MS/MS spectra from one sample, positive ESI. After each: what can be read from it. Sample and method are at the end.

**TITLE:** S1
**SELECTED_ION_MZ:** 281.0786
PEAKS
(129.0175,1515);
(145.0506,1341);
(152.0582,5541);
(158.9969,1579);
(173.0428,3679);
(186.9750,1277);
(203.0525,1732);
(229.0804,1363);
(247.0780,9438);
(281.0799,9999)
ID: Ion formula probably C15H14NaO4+. Much of the strong signal is not assigned to this ion. Retention time: 31 s.

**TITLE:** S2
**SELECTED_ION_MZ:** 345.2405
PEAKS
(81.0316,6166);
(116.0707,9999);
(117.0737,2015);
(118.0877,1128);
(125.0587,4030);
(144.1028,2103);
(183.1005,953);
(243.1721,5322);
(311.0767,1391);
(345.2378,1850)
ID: Ion formula probably C20H34NaO3+. A better scan would help confirm this. Retention time: 32 s.

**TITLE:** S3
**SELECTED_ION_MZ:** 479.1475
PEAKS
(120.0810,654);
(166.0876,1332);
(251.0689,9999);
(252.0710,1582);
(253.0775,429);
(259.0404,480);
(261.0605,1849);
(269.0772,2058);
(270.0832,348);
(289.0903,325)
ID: Composition C28H24NaO6+; not identified further. A better scan would help confirm this. Retention time: 32 s.

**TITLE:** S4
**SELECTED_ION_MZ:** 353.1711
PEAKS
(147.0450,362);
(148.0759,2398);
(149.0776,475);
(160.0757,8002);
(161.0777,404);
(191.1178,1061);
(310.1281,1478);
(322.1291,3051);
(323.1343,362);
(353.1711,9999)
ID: Tentatively CNCCc1c[nH]c2ccc(OC3OC(CO)C(O)C(O)C3O)cc12 or a related isomer (C17H24N2O6, [M+H]+). Class: Organooxygen compounds. Retention time: 33 s.
Ranked candidates for C17H24N2O6 [M+H]+: CNCCc1c[nH]c2ccc(OC3OC(CO)C(O)C(O)C3O)cc12, p=62%; CNCCc1c[nH]c2cc(OC3OC(CO)C(O)C(O)C3O)ccc12 (in silico), p=3%; none of these, p=35%
Peak formulas, by exact mass: 148.0759 C9H10NO+; 160.0757 C10H10NO+; 191.1178 C11H15N2O+; 310.1281 C15H20NO6+ loss of C2H5N; 322.1291 C16H20NO6+ loss of CH5N; 353.1711 C17H25N2O6+ precursor

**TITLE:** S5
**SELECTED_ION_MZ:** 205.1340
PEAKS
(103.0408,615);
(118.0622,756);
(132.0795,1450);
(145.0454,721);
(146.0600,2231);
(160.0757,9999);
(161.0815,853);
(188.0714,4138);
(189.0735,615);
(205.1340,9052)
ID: Ion C12H17N2O+, likely [M+H]+ of C12H16N2O; structure open. Class: Indoles and derivatives. A better scan would help confirm this. Retention time: 33 s.
Peak formulas, by exact mass: 146.0600 C9H8NO+ loss of C3H9N; 160.0757 C10H10NO+ loss of C2H7N; 205.1340 C12H17N2O+ precursor

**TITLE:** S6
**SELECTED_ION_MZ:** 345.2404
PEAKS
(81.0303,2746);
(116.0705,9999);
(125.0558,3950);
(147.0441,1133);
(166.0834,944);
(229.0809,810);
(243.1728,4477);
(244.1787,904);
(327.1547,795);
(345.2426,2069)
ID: Ion formula probably C20H34NaO3+. A better scan would help confirm this. Much of the strong signal is not assigned to this ion. Retention time: 34 s.

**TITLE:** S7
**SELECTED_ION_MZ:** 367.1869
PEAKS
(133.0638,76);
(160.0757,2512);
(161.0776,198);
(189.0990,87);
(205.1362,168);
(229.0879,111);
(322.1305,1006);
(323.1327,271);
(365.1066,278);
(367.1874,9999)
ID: Ion C18H27N2O6+, likely [M+H]+ of C18H26N2O6; structure open. A better scan would help confirm this. Retention time: 34 s.
Ranked candidates for C18H26N2O6 [M+H]+: CN(C)CCc1c[nH]c2ccc(OC3OC(CO)C(O)C(O)C3O)cc12, p=40%; CN(C)CCc1c[nH]c2cc(OC3OC(CO)C(O)C(O)C3O)ccc12, p=15%; CN(C)CCc1c[nH]c2cccc(OC3(CO)OC(CO)C(O)C3O)c12, p=4%; none of these, p=41%
Peak formulas, by exact mass: 160.0757 C10H10NO+; 367.1874 C18H27N2O6+ precursor

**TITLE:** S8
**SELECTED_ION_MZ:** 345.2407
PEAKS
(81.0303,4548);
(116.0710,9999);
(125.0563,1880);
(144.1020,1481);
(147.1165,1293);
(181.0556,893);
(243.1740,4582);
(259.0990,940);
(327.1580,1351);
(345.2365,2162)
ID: Ion formula probably C20H34NaO3+. A better scan would help confirm this. Retention time: 34 s.

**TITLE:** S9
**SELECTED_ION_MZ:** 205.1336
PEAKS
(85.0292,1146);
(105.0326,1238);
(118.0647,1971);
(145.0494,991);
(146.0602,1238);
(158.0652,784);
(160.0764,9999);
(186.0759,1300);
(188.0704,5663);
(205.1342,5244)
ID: Ion C12H17N2O+, likely [M+H]+ of C12H16N2O; structure open. Class: Indoles and derivatives. Retention time: 35 s.
Ranked candidates for C12H16N2O [M+H]+: Psilocin, CN(C)CCc1c[nH]c2cccc(O)c12, p=29%; Bufotenine, CN(C)CCc1c[nH]c2ccc(O)cc12, p=3%; none of these, p=68%
Peak formulas, by exact mass: 105.0326 C7H5O+; 118.0647 C8H8N+ loss of C4H9NO; 146.0602 C9H8NO+ loss of C3H9N; 160.0764 C10H10NO+ loss of C2H7N; 205.1342 C12H17N2O+ precursor

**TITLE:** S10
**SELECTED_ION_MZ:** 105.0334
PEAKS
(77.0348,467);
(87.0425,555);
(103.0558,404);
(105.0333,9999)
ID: Composition C7H5O+; not identified further. A better scan would help confirm this. Retention time: 35 s.

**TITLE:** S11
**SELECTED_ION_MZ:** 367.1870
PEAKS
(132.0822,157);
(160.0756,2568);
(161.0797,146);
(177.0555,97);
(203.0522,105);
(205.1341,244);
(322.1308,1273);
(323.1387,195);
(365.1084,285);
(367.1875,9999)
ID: Ion C18H27N2O6+, likely [M+H]+ of C18H26N2O6; structure open. A better scan would help confirm this. Retention time: 35 s.
Ranked candidates for C18H26N2O6 [M+H]+: CN(C)CCc1c[nH]c2ccc(OC3OC(CO)C(O)C(O)C3O)cc12, p=40%; CN(C)CCc1c[nH]c2cc(OC3OC(CO)C(O)C(O)C3O)ccc12, p=15%; CN(C)CCc1c[nH]c2cccc(OC3(CO)OC(CO)C(O)C3O)c12, p=4%; none of these, p=41%
Peak formulas, by exact mass: 160.0756 C10H10NO+; 205.1341 C12H17N2O+; 367.1875 C18H27N2O6+ precursor

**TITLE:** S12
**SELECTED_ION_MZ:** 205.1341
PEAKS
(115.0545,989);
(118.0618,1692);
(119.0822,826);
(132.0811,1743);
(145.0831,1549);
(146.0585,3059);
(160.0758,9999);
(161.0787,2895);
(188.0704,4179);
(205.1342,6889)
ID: Composition C12H17N2O+; not identified further. A better scan would help confirm this. Retention time: 35 s.

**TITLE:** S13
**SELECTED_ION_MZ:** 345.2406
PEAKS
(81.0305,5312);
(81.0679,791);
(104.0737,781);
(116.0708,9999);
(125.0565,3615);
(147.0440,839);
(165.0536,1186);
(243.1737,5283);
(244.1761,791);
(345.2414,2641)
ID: Ion formula probably C20H34NaO3+. A better scan would help confirm this. Retention time: 36 s.
Peak formulas, by exact mass: 81.0305 C3H6NaO+; 125.0565 C5H10NaO2+; 243.1737 C17H23O+; 345.2414 C20H34NaO3+ precursor

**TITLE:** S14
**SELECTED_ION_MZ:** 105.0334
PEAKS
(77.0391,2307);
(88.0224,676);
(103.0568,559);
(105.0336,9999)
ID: Ion C7H5O+, likely [M+H]+ of C7H4O; structure open. Retention time: 36 s.
Peak formulas, by exact mass: 77.0391 C6H5+ loss of CO; 105.0336 C7H5O+ precursor

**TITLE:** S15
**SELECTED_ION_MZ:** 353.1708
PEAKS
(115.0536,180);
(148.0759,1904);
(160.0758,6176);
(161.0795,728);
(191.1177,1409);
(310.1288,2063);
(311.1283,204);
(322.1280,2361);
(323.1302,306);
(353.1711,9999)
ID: Tentatively CNCCc1c[nH]c2ccc(OC3OC(CO)C(O)C(O)C3O)cc12 or a related isomer (C17H24N2O6, [M+H]+). Class: Organooxygen compounds. Retention time: 36 s.
Ranked candidates for C17H24N2O6 [M+H]+: CNCCc1c[nH]c2ccc(OC3OC(CO)C(O)C(O)C3O)cc12, p=63%; CNCCc1c[nH]c2cc(OC3OC(CO)C(O)C(O)C3O)ccc12 (in silico), p=3%; none of these, p=34%
Peak formulas, by exact mass: 148.0759 C9H10NO+; 160.0758 C10H10NO+; 191.1177 C11H15N2O+; 310.1288 C15H20NO6+ loss of C2H5N; 322.1280 C16H20NO6+ loss of CH5N; 353.1711 C17H25N2O6+ precursor

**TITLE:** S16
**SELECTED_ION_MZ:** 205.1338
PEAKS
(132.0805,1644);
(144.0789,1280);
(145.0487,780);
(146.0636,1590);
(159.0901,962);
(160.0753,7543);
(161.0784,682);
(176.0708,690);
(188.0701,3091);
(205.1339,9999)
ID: Ion C12H17N2O+, likely [M+H]+ of C12H16N2O; structure open. Class: Indoles and derivatives. A better scan would help confirm this. Retention time: 36 s.
Peak formulas, by exact mass: 132.0805 C9H10N+ loss of C3H7NO; 160.0753 C10H10NO+ loss of C2H7N; 205.1339 C12H17N2O+ precursor

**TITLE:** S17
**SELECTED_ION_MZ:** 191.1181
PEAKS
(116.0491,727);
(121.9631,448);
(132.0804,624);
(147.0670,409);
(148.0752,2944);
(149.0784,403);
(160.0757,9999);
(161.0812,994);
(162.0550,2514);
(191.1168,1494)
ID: Ion C11H15N2O+, likely [M+H]+ of C11H14N2O; structure open. Class: Indoles and derivatives. A better scan would help confirm this. Retention time: 37 s.
Ranked candidates for C11H14N2O [M+H]+: N-Methylserotonin, CNCCc1c[nH]c2ccc(O)cc12, p=22%; Norpsilocin, CNCCc1c[nH]c2cccc(O)c12, p=18%; alline, CN1CCC2(O)c3ccccc3NC12, p=8%; none of these, p=52%
Peak formulas, by exact mass: 116.0491 C8H6N+ loss of C3H9NO; 132.0804 C9H10N+ loss of C2H5NO; 148.0752 C9H10NO+ loss of C2H5N; 160.0757 C10H10NO+ loss of CH5N; 191.1168 C11H15N2O+ precursor

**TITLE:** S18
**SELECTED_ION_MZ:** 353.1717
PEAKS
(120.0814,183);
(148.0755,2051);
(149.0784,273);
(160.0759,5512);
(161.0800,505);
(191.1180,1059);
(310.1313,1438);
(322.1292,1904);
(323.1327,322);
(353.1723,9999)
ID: Tentatively CNCCc1c[nH]c2ccc(OC3OC(CO)C(O)C(O)C3O)cc12 or a related isomer (C17H24N2O6, [M+H]+). Class: Organooxygen compounds. Retention time: 39 s.
Ranked candidates for C17H24N2O6 [M+H]+: CNCCc1c[nH]c2ccc(OC3OC(CO)C(O)C(O)C3O)cc12, p=64%; CNCCc1c[nH]c2cc(OC3OC(CO)C(O)C(O)C3O)ccc12 (in silico), p=3%; none of these, p=33%
Peak formulas, by exact mass: 148.0755 C9H10NO+; 160.0759 C10H10NO+; 191.1180 C11H15N2O+; 322.1292 C16H20NO6+ loss of CH5N; 353.1723 C17H25N2O6+ precursor

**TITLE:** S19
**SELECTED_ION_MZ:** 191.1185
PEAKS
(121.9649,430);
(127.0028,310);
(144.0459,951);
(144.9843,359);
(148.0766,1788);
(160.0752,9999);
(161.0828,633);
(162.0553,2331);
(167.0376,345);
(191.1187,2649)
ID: Ion C11H15N2O+, likely [M+H]+ of C11H14N2O; structure open. Class: Indoles and derivatives. A better scan would help confirm this. Retention time: 39 s.
Ranked candidates for C11H14N2O [M+H]+: N-Methylserotonin, CNCCc1c[nH]c2ccc(O)cc12, p=22%; Norpsilocin, CNCCc1c[nH]c2cccc(O)c12, p=18%; alline, CN1CCC2(O)c3ccccc3NC12, p=8%; none of these, p=52%
Peak formulas, by exact mass: 148.0766 C9H10NO+ loss of C2H5N; 160.0752 C10H10NO+ loss of CH5N; 191.1187 C11H15N2O+ precursor

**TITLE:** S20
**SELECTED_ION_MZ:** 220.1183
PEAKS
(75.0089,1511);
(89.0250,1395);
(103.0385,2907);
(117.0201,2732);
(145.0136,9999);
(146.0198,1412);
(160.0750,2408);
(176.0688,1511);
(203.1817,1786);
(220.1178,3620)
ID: Ion formula probably C9H18NO5+. A better scan would help confirm this. Retention time: 39 s.

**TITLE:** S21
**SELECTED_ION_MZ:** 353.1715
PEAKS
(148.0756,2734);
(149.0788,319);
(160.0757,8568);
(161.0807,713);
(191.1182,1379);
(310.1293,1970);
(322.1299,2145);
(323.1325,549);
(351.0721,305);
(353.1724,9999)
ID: Tentatively CNCCc1c[nH]c2ccc(OC3OC(CO)C(O)C(O)C3O)cc12 or a related isomer (C17H24N2O6, [M+H]+). Class: Organooxygen compounds. Retention time: 40 s.
Ranked candidates for C17H24N2O6 [M+H]+: CNCCc1c[nH]c2ccc(OC3OC(CO)C(O)C(O)C3O)cc12, p=63%; CNCCc1c[nH]c2cc(OC3OC(CO)C(O)C(O)C3O)ccc12 (in silico), p=3%; none of these, p=34%
Peak formulas, by exact mass: 148.0756 C9H10NO+; 160.0757 C10H10NO+; 191.1182 C11H15N2O+; 310.1293 C15H20NO6+ loss of C2H5N; 353.1724 C17H25N2O6+ precursor

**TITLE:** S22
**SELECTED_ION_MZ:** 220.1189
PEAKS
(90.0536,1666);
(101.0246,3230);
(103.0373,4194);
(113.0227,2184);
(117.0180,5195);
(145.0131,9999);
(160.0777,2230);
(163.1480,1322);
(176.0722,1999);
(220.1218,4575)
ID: Ion C9H18NO5+, likely [M+H]+ of C9H17NO5; structure open. Retention time: 40 s.

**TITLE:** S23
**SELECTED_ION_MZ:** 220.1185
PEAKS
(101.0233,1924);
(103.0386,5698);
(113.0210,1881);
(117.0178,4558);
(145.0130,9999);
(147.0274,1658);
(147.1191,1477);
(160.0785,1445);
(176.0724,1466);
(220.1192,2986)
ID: Ion C9H18NO5+, likely [M+H]+ of C9H17NO5; structure open. Retention time: 41 s.

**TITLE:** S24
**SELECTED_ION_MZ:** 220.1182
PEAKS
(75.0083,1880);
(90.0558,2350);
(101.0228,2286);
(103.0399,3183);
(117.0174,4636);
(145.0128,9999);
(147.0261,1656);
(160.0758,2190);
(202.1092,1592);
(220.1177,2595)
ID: Ion C9H18NO5+, likely [M+H]+ of C9H17NO5; structure open. Retention time: 42 s.
Ranked candidates: pantothenic acid, CC(C)(CO)C(O)C(=O)NCCC(=O)O as [M+H]+, p=8%; 2-(3-carboxy-3-hydroxypropanoyl)oxyethyl-trimethylazanium, C[N+](C)(C)CCOC(=O)CC(O)C(=O)O as [M]+, p=6%; none of these, p=86%
Peak formulas, by exact mass: 75.0083 C2H3O3+; 90.0558 C3H8NO2+; 101.0228 C4H5O3+; 103.0399 C4H7O3+; 117.0174 C4H5O4+; 220.1177 C9H18NO5+ precursor

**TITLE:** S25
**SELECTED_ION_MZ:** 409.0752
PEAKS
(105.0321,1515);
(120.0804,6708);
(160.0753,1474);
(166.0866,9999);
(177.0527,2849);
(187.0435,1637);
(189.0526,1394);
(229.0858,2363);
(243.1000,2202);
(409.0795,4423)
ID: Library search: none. No confident formula. Low-mass fragments fit 166.0866 C9H12NO2+, 120.0804 C8H10N+. Possible markers: 120.0804 (phenylalanine immonium). Retention time: 42 s.

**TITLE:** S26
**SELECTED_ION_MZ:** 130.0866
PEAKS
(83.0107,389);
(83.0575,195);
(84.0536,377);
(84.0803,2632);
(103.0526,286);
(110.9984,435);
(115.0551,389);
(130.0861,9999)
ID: Ion C6H12NO2+, likely [M+H]+ of C6H11NO2; structure open. Retention time: 42 s.
Peak formulas, by exact mass: 84.0803 C5H10N+ loss of CH2O2; 130.0861 C6H12NO2+ precursor

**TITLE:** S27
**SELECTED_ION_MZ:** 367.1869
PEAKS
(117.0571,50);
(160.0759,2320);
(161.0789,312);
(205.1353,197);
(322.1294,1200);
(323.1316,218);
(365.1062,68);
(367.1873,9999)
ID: Tentatively CN(C)CCc1c[nH]c2ccc(OC3OC(CO)C(O)C(O)C3O)cc12 or a related isomer (C18H26N2O6, [M+H]+). Retention time: 43 s.
Ranked candidates for C18H26N2O6 [M+H]+: CN(C)CCc1c[nH]c2ccc(OC3OC(CO)C(O)C(O)C3O)cc12, p=54%; CN(C)CCc1c[nH]c2cc(OC3OC(CO)C(O)C(O)C3O)ccc12, p=18%; none of these, p=28%
Peak formulas, by exact mass: 160.0759 C10H10NO+; 322.1294 C16H20NO6+ loss of C2H7N; 367.1873 C18H27N2O6+ precursor

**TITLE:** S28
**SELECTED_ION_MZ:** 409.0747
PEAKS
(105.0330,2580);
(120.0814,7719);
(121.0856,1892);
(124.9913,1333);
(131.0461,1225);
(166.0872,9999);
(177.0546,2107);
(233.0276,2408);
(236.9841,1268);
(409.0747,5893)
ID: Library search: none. No confident formula. Retention time: 43 s.

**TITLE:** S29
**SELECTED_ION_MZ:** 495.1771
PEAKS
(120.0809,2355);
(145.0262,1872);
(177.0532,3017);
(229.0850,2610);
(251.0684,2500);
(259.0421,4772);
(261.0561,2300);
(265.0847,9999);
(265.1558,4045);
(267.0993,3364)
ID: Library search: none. No confident formula. Low-mass fragments fit 120.0809 C8H10N+. Possible markers: 120.0809 (phenylalanine immonium). Retention time: 44 s.

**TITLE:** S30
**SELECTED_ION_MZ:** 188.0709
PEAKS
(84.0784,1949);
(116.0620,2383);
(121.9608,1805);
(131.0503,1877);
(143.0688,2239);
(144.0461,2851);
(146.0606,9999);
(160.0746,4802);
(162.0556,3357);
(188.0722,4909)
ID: Composition C11H10NO2+; not identified further. Retention time: 44 s.

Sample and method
Organism or sample type: Citrus sinensis
Instrument: maXis 4G
Preparation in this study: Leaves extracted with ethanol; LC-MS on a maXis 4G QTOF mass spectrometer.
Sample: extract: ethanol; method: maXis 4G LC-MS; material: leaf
Title: UCR citrus survivor study orchard samples 2018
